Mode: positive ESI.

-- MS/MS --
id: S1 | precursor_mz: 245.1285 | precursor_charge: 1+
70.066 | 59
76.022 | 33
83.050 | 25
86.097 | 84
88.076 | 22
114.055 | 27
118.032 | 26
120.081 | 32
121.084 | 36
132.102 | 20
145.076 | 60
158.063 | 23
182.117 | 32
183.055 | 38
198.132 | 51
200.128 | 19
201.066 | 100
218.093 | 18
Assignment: Tentative composition C14H17N2O2+. It comes off at 540 s.
Chance of each structure for C14H16N2O2 [M+H]+: cyclo(L-Phe-D-Pro), O=C1NC(Cc2ccccc2)C(=O)N2CCCC12: 0.34; other: 0.66
Peaks: 201.066 = C11H9N2O2+ loss of C3H8; 183.055 = C11H7N2O+ loss of C3H10O; 145.076 = C9H9N2+ loss of C5H8O2; 120.081 = C8H10N+ loss of C6H7NO2; 114.055 = C5H8NO2+ loss of C9H9N; 88.076 = C4H10NO+ loss of C10H7NO; 86.097 = C5H12N+ loss of C9H5NO2; 83.050 = C5H7O+ loss of C9H10N2O; 70.066 = C4H8N+ loss of C10H9NO2

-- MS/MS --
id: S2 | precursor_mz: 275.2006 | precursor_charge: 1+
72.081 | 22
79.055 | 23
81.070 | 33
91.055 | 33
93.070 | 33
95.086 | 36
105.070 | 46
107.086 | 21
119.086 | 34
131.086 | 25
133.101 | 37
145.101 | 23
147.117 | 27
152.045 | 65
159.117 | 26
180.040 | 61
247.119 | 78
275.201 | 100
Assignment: Fragments with one fitting formula: 159.117 C12H15+, 147.117 C11H15+, 145.101 C11H13+, 133.101 C10H13+, 131.086 C10H11+, 119.086 C9H11+, 107.086 C8H11+, 105.070 C8H9+, 95.086 C7H11+, 93.070 C7H9+, 91.055 C7H7+, 81.070 C6H9+, 79.055 C6H7+. Possible markers: 91.055 (benzyl or tropylium). It comes off at 541 s.

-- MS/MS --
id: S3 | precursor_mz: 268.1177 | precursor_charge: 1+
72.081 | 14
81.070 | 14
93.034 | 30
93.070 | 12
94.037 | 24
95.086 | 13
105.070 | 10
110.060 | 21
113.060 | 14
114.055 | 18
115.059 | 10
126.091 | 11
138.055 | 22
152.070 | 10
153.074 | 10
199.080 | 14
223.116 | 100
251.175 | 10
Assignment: Tentative composition C13H18NO5+. It comes off at 542 s.
Peaks: 152.070 = C8H10NO2+ loss of C5H8O3; 138.055 = C7H8NO2+ loss of C6H10O3; 126.091 = C7H12NO+ loss of C6H6O4; 114.055 = C5H8NO2+ loss of C8H10O3; 113.060 = C6H9O2+ loss of C7H9NO3; 110.060 = C6H8NO+ loss of C7H10O4; 105.070 = C8H9+ loss of C5H9NO5; 95.086 = C7H11+ loss of C6H7NO5; 93.070 = C7H9+ loss of C6H9NO5; 93.034 = C6H5O+ loss of C7H13NO4; 81.070 = C6H9+ loss of C7H9NO5; 72.081 = C4H10N+ loss of C9H8O5

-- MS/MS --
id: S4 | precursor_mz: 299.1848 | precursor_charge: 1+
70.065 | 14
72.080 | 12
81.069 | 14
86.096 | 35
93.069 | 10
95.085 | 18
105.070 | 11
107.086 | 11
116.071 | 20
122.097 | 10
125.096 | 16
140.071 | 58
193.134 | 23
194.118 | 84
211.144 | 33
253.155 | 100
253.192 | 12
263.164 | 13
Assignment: Precursor loses 2 H2O to 263.164. Fragments with one fitting formula: 125.096 C8H13O+, 122.097 C8H12N+, 107.086 C8H11+, 105.070 C8H9+. It comes off at 542 s.

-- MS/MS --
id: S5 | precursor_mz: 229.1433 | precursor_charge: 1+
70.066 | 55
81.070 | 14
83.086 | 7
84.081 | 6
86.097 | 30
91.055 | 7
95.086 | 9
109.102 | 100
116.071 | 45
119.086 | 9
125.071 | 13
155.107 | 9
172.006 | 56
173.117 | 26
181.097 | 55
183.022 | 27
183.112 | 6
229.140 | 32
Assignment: Fragments with one fitting formula: 173.117 C9H17O3+, 155.107 C9H15O2+, 109.102 C8H13+, 95.086 C7H11+, 86.097 C5H12N+, 84.081 C5H10N+, 83.086 C6H11+, 81.070 C6H9+. Possible markers: 86.097 (leucine or isoleucine immonium). It comes off at 543 s.

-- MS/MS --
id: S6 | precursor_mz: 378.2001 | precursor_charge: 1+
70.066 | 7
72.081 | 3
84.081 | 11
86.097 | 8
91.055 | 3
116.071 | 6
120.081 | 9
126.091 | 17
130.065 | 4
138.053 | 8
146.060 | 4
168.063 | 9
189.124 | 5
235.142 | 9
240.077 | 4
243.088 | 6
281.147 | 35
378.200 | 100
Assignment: Tentative composition C17H29N3NaO5+. A better scan would help confirm this. It comes off at 543 s.
Peaks: 378.200 = C17H29N3NaO5+ precursor; 281.147 = C12H22N2NaO4+ loss of C5H7NO; 235.142 = C11H20N2NaO2+ loss of C6H9NO3; 189.124 = C8H17N2O3+ loss of C9H12NNaO2; 168.063 = C6H11NNaO3+; 146.060 = C9H8NO+; 138.053 = C5H9NNaO2+; 130.065 = C9H8N+; 126.091 = C7H12NO+; 120.081 = C8H10N+; 116.071 = C5H10NO2+; 91.055 = C7H7+; 86.097 = C5H12N+; 84.081 = C5H10N+; 72.081 = C4H10N+; 70.066 = C4H8N+

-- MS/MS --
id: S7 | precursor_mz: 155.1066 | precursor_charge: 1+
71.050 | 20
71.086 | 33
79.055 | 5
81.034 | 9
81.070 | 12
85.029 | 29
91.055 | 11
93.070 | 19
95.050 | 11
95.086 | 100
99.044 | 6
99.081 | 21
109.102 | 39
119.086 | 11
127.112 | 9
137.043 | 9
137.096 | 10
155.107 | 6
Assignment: Ion C9H15O2+, likely [M+H]+ of C9H14O2; structure open. It comes off at 544 s.
Chance of each structure for C9H14O2 [M+H]+: 5-pent-1-enyloxolan-2-one, CCCC=CC1CCC(=O)O1: 0.07; 5-(3-methylbut-1-enyl)oxolan-2-one, CC(C)C=CC1CCC(=O)O1: 0.04; other: 0.89
Peaks: 155.107 = C9H15O2+ precursor; 137.096 = C9H13O+ loss of H2O; 127.112 = C8H15O+ loss of CO; 119.086 = C9H11+ loss of 2 H2O; 109.102 = C8H13+ loss of CH2O2; 99.081 = C6H11O+ loss of C3H4O; 99.044 = C5H7O2+ loss of C4H8; 95.086 = C7H11+ loss of C2H4O2; 95.050 = C6H7O+ loss of C3H8O; 93.070 = C7H9+ loss of C2H6O2; 91.055 = C7H7+ loss of C2H8O2; 85.029 = C4H5O2+ loss of C5H10; 81.070 = C6H9+ loss of C3H6O2; 81.034 = C5H5O+ loss of C4H10O; 79.055 = C6H7+ loss of C3H8O2; 71.086 = C5H11+ loss of C4H4O2; 71.050 = C4H7O+ loss of C5H8O

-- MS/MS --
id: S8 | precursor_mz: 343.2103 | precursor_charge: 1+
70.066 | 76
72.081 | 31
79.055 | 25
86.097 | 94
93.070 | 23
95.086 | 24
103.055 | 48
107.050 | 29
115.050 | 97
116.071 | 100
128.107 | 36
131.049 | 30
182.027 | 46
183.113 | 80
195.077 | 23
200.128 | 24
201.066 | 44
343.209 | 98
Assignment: Fragments with one fitting formula: 128.107 C7H14NO+, 116.071 C5H10NO2+, 115.050 C4H7N2O2+, 107.050 C7H7O+, 103.055 C8H7+, 95.086 C7H11+, 93.070 C7H9+, 86.097 C5H12N+. Possible markers: 86.097 (leucine or isoleucine immonium). It comes off at 544 s.

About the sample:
Source given for the study: Streptomyces
Mass spectrometer: Q Exactive
Study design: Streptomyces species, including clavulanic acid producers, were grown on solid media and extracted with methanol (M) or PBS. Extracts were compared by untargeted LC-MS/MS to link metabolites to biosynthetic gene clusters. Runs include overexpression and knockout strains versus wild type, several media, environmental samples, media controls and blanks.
Genotype: wild type
Extract: methanol
Medium: SY
Title: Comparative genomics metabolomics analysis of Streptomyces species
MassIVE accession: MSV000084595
